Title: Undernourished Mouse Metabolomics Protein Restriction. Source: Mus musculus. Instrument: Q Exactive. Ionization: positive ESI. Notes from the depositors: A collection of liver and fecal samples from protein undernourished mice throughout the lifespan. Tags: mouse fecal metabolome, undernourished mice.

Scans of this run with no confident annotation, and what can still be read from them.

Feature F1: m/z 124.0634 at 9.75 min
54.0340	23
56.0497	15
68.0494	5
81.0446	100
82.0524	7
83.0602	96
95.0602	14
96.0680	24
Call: Neutral losses: CO to 96.0680. Low-mass fragments fit 95.0602 C5H7N2+, 83.0602 C4H7N2+, 81.0446 C4H5N2+, 68.0494 C4H6N+, 56.0497 C3H6N+, 54.0340 C3H4N+. Formula: undetermined. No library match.

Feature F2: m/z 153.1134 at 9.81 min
55.0545	22	C4H7+
67.0543	14	C5H7+
69.0699	19	C5H9+
71.0603	6	C3H7N2+
79.0541	26
81.0697	8
83.0490	100
91.0541	5
93.0698	23
94.0523	5
97.0647	20
107.0854	13
110.0712	22	C5H8N3+
111.0791	56
112.0868	5	C5H10N3+
134.0710	5
135.0792	12	C7H9N3+•
153.1133	8	C7H13N4+ (precursor)
Call: Tentative composition C7H13N4+.

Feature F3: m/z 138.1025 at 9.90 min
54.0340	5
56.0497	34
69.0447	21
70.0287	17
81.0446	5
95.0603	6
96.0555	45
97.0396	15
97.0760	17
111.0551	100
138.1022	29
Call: Ion C7H12N3+, likely [M+H]+ of C7H11N3; structure open.

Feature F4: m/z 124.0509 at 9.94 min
54.0341	26	C3H4N+
56.0497	13	C3H6N+
68.0493	6	C4H6N+
81.0446	100	C4H5N2+
82.0524	8
83.0602	80
95.0603	13
96.0680	22
107.0603	6
124.0510	8	C5H6N3O+ (precursor)
Call: Likely Pyrazinamide, NC(=O)c1cnccn1 (C5H5N3O, [M+H]+). Likely class: Diazines.
Ranked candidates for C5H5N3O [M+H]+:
79% Pyrazinamide, NC(=O)c1cnccn1
21% not listed

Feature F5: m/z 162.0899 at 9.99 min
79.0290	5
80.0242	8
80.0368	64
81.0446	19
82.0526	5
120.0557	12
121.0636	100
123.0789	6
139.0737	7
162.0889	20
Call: Low-mass fragments fit 120.0557 C6H6N3+. Formula: undetermined. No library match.

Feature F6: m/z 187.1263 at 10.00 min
55.0544	9	C4H7+
83.0854	17	C6H11+
88.0215	100	C3H6NS+
105.0447	16
109.1007	6	C8H13+
132.1725	7
146.0598	8
146.0709	21
147.0794	13
150.0539	5
160.0869	7
187.1255	37	C9H19N2S+ (precursor)
Call: Ion C9H19N2S+, likely [M+H]+ of C9H18N2S; structure open. This scan alone may not settle the call.
Ranked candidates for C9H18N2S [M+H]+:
8% CSCC(N)=NC1CCCCC1 (in silico)
7% 3-butyl-2,3,6,7-tetrahydro-1,4-thiazepin-5-amine, CCCCC1CSCCC(N)=N1
3% 3-(2-methylpropyl)-2,3,6,7-tetrahydro-1,4-thiazepin-5-amine, CC(C)CC1CSCCC(N)=N1
3% 1-cyclohexyl-3-ethylthiourea, CCNC(=S)NC1CCCCC1
79% not listed
